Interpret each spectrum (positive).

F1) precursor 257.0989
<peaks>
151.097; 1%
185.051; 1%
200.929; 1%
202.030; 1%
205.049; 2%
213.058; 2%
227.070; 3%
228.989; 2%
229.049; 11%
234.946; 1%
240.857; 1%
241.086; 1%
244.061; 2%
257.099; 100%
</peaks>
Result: Composition C10H18NaO6+; not identified further. Another ion of the same compound would help confirm this. It comes off at 1.7 min.

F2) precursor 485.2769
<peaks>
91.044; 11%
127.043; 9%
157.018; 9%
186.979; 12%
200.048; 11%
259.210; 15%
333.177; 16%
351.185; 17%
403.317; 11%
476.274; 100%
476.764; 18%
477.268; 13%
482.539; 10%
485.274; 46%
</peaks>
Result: No formula scored well. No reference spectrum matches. It comes off at 10.5 min.

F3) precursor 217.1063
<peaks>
83.044; 4%
111.043; 11% [C6H7O2+]
127.083; 4%
129.053; 10%
155.070; 35% [C8H11O3+ (C2H6O2 lost)]
156.073; 3%
173.081; 48% [C8H13O4+ (C2H4O lost)]
182.013; 3%
182.056; 4%
188.029; 3%
193.059; 6%
194.066; 4%
195.021; 3%
217.105; 100% [C10H17O5+ (precursor)]
</peaks>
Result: Tentative composition C10H17O5+. Another ion of the same compound would help confirm this. Confidence 0.56. It comes off at 2.2 min.

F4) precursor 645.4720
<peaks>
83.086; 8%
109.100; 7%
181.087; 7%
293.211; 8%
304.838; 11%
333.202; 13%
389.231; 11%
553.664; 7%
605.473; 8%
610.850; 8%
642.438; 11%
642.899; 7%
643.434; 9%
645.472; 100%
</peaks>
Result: By mass alone: 83.086 C6H11+. No formula scored well. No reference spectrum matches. It comes off at 12.1 min.

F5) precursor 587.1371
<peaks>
313.069; 11%
369.026; 8%
387.037; 16% [C18H11O10+]
405.048; 9% [C18H13O11+]
417.050; 6%
433.115; 6% [C21H21O10+]
437.085; 16%
455.096; 30%
489.072; 7%
518.113; 8%
518.613; 6%
584.131; 41%
584.631; 20%
587.137; 100% [C26H28NaO14+ (precursor)]
</peaks>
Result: C26H28NaO14+; most likely C26H28O14 as [M+Na]+. No structure assigned. Confidence 0.98. It comes off at 2.2 min.

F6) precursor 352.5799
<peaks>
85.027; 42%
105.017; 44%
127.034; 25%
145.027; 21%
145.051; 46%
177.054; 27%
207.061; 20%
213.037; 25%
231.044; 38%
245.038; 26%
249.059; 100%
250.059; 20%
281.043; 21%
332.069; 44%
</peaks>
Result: By mass alone: 105.017 C3H5O4+. No formula scored well. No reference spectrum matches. It comes off at 2.0 min.

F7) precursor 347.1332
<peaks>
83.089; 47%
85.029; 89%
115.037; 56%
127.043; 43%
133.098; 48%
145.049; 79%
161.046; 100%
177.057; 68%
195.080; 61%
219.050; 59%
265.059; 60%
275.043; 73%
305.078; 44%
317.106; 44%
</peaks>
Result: Tentative composition C15H23O9+. Some main peaks are unassigned, so the spectrum may be mixed. It comes off at 1.6 min.

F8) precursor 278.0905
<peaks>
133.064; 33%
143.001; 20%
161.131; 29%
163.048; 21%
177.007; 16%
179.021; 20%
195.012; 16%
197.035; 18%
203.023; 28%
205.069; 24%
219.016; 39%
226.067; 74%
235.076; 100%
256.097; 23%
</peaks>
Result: Neutral losses: C3H9N to 219.016. No formula scored well. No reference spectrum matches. It comes off at 3.5 min.

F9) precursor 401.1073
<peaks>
85.027; 41% [C4H5O2+]
97.025; 11%
99.041; 11%
105.019; 24% [C3H5O4+]
121.029; 20% [C7H5O2+]
127.038; 58% [C6H7O3+]
145.048; 100%
153.054; 35% [C8H9O3+]
154.131; 10%
159.025; 23%
165.054; 11% [C9H9O3+]
178.999; 11%
231.053; 17%
249.066; 14%
</peaks>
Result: Tentative composition C17H21O11+. A better scan would help confirm this. Confidence 0.86. It comes off at 2.5 min.

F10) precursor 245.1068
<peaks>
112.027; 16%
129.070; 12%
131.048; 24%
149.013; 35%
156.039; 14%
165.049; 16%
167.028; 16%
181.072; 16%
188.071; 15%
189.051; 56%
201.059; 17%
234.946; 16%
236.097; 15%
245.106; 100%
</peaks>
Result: By mass alone: 129.070 C10H9+. No formula scored well. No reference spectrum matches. It comes off at 3.3 min.

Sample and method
Source: Citrus sinensis
Acquired on: maXis 4G
Preparation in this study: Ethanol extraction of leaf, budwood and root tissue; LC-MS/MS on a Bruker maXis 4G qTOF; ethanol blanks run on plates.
Material: Leaf
Setting: orchard grove
Strain: Valencia scion
Disease rating: 3
Genotype: rootstock Swingle
Extract: ethanol
Title: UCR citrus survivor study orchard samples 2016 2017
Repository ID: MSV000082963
